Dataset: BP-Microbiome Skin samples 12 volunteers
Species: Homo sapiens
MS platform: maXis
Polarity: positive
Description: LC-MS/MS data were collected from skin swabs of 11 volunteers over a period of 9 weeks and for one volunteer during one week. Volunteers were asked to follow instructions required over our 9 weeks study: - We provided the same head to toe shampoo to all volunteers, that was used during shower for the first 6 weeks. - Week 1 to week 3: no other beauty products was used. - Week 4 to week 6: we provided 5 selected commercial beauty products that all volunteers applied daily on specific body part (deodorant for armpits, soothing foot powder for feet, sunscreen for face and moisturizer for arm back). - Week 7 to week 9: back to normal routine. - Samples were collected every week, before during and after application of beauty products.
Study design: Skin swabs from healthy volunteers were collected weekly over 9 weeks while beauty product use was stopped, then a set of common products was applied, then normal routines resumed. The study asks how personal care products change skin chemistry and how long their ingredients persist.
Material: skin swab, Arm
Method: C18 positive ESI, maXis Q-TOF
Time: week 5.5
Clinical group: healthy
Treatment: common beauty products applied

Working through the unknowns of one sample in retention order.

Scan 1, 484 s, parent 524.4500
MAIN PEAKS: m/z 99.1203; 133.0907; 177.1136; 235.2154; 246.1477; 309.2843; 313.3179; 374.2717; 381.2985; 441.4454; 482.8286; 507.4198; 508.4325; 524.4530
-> Best ion formula, uncertain: C28H62NO7+. This scan alone may not settle the call.

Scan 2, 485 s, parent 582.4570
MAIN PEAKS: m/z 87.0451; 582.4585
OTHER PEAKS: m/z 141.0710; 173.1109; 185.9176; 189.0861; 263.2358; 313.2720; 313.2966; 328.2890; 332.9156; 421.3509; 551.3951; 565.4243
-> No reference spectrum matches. No formula scored well. Small ions: 87.0451 C4H7O2+.

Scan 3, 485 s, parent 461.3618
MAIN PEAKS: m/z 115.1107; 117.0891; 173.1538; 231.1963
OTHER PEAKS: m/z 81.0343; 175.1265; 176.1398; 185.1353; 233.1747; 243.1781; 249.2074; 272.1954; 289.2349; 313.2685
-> Best ion formula, uncertain: C29H49O4+. This scan alone may not settle the call. (p = 0.69).
Assigned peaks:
289.2349 = C16H33O4+
249.2074 = C13H29O4+
233.1747 = C12H25O4+
231.1963 = C13H27O3+
173.1538 = C10H21O2+
115.1107 = C7H15O+
81.0343 = C5H5O+
Candidates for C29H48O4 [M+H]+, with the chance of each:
0.10 Lexacalcitol, C=C1C(=CC=C2CCCC3(C)C2CCC3C(C)OCCCC(O)(CC)CC)CC(O)CC1O
0.90 none of these

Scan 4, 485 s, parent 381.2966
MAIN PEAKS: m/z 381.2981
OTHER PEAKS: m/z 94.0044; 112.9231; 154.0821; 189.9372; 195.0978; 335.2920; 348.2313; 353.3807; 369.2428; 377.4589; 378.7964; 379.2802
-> Ion formula C21H42NaO4+; adduct and structure open. Another ion of the same compound would help confirm this.

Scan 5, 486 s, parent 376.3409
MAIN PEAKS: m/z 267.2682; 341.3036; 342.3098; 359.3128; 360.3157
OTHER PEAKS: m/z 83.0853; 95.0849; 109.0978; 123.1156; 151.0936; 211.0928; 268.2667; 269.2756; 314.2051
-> Best ion formula, uncertain: C21H46NO4+. (p = 0.54).
Assigned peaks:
359.3128 = C21H43O4+ loss of NH3
341.3036 = C21H41O3+ loss of H2O + NH3
267.2682 = C18H35O+
123.1156 = C9H15+
95.0849 = C7H11+
83.0853 = C6H11+

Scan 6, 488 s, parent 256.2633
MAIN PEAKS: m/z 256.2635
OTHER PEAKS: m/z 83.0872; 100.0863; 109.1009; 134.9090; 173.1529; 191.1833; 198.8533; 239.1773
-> Best ion formula, uncertain: C16H34NO+.

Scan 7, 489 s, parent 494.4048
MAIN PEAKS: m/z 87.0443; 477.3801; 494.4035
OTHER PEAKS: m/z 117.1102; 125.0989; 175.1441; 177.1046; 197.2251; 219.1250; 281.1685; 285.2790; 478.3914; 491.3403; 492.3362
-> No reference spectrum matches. No formula scored well. Precursor loses NH3 to 477.3801. Small ions: 87.0443 C4H7O2+.

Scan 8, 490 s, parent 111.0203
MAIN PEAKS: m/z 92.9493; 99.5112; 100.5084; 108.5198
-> Best ion formula, uncertain: C2H8O3P+. This scan alone may not settle the call. Some main peaks are unassigned, so the spectrum may be mixed.

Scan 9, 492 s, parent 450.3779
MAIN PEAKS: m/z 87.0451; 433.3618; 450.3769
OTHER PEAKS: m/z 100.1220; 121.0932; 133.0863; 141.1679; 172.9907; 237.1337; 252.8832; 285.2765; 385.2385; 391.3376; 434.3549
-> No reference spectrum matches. No formula scored well. Small ions: 87.0451 C4H7O2+.

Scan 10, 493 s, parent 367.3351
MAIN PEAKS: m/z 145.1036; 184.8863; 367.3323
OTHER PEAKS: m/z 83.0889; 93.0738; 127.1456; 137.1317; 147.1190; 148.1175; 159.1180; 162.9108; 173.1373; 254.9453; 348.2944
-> Best ion formula, uncertain: C27H43+. This scan alone may not settle the call. Some main peaks are unassigned, so the spectrum may be mixed.

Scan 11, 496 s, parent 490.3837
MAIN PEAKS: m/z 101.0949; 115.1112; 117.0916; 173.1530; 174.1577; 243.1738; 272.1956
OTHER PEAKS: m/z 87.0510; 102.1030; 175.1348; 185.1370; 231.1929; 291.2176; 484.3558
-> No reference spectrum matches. No formula scored well. Small ions: 102.1030 C4H12N3+.

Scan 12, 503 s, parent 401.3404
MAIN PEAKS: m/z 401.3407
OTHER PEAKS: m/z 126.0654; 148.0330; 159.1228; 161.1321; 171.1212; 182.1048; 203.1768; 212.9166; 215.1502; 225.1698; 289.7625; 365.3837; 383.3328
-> Best ion formula, uncertain: C27H45O2+. Some main peaks are unassigned, so the spectrum may be mixed.

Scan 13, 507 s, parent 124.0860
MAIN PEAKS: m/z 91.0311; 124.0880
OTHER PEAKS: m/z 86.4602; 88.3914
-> Ion formula C6H10N3+; adduct and structure open. This scan alone may not settle the call.

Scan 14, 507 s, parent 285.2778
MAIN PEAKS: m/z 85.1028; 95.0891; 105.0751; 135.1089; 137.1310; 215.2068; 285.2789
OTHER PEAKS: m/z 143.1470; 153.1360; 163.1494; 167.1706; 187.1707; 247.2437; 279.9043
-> Best ion formula, uncertain: C18H37O2+. This scan alone may not settle the call. Some main peaks are unassigned, so the spectrum may be mixed.

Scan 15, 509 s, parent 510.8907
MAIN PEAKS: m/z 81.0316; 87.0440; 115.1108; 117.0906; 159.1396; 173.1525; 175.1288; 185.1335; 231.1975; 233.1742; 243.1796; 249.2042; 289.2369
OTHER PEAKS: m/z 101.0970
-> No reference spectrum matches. No formula scored well. Small ions: 101.0970 C6H13O+, 87.0440 C4H7O2+.

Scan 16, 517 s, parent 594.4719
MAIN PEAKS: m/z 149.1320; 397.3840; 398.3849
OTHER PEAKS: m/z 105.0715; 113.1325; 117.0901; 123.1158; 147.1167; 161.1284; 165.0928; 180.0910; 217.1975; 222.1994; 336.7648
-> [M+NH4]+ of C35H60O6; probably Daucosterol, CCC(CCC(C)C1CCC2C3CC=C4CC(OC5OC(CO)C(O)C(O)C5O)CCC4(C)C3CCC12C)C(C)C or a near isomer.

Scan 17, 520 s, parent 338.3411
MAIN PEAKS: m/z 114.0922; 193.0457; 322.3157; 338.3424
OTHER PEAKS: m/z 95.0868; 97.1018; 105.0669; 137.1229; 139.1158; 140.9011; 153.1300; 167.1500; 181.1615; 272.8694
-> Best ion formula, uncertain: C22H44NO+. This scan alone may not settle the call. Some main peaks are unassigned, so the spectrum may be mixed.

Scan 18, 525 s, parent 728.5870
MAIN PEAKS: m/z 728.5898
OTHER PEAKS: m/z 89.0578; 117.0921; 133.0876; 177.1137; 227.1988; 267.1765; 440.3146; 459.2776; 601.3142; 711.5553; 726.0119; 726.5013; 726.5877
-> Best ion formula, uncertain: C38H82NO11+.

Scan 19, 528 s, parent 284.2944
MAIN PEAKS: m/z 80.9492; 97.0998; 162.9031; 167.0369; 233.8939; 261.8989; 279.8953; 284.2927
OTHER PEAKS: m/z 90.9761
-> Ion formula C18H38NO+; adduct and structure open. Some main peaks are unassigned, so the spectrum may be mixed.

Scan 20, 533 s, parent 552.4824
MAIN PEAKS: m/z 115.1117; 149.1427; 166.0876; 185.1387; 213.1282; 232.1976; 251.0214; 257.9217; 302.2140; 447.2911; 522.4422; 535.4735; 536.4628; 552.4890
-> Best ion formula, uncertain: C30H66NO7+. This scan alone may not settle the call. Some main peaks are unassigned, so the spectrum may be mixed.

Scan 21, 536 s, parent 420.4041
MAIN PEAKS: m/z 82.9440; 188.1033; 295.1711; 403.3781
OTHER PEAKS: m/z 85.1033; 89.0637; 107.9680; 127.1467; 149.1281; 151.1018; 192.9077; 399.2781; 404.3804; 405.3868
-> Best ion formula, uncertain: C24H54NO4+. Some main peaks are unassigned, so the spectrum may be mixed.

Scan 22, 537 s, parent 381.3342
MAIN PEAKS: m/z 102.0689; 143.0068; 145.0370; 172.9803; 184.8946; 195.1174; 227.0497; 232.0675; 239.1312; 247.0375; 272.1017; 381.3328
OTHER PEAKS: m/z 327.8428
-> Ion formula C22H46NaO3+; adduct and structure open. Another ion of the same compound would help confirm this. Some main peaks are unassigned, so the spectrum may be mixed.

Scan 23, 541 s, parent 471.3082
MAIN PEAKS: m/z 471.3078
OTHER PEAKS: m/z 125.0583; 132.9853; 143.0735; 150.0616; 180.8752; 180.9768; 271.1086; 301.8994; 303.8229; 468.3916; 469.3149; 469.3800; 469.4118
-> Best ion formula, uncertain: C27H44NaO5+. Another ion of the same compound would help confirm this. Some main peaks are unassigned, so the spectrum may be mixed.

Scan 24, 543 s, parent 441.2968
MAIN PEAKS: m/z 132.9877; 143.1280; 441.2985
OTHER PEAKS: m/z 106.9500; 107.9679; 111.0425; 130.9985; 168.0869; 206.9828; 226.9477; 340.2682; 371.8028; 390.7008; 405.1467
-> Best ion formula, uncertain: C26H42NaO4+. Another ion of the same compound would help confirm this. Some main peaks are unassigned, so the spectrum may be mixed.

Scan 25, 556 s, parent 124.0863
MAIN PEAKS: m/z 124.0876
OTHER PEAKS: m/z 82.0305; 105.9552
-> Ion formula C6H10N3+; adduct and structure open. This scan alone may not settle the call.

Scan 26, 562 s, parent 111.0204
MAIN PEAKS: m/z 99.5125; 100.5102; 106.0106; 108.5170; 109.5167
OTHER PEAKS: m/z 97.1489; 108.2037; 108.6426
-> Best ion formula, uncertain: C2H8O3P+. This scan alone may not settle the call. Some main peaks are unassigned, so the spectrum may be mixed.

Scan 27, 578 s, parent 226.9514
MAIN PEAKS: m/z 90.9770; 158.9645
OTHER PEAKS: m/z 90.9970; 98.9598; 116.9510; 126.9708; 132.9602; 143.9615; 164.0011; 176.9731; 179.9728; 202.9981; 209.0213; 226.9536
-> Likely salt cluster ion: C3HO4F3Na3+. This scan alone may not settle the call. (p = 0.95)

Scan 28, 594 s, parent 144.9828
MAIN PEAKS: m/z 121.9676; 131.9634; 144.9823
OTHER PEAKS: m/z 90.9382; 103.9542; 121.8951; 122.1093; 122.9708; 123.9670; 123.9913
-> Best ion formula, uncertain: C5H2N2NaS+. This scan alone may not settle the call. Some main peaks are unassigned, so the spectrum may be mixed.

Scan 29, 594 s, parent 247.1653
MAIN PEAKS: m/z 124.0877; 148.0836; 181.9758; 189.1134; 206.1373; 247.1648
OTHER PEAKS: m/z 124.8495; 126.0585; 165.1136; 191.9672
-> Best ion formula, uncertain: C12H19N6+. This scan alone may not settle the call.
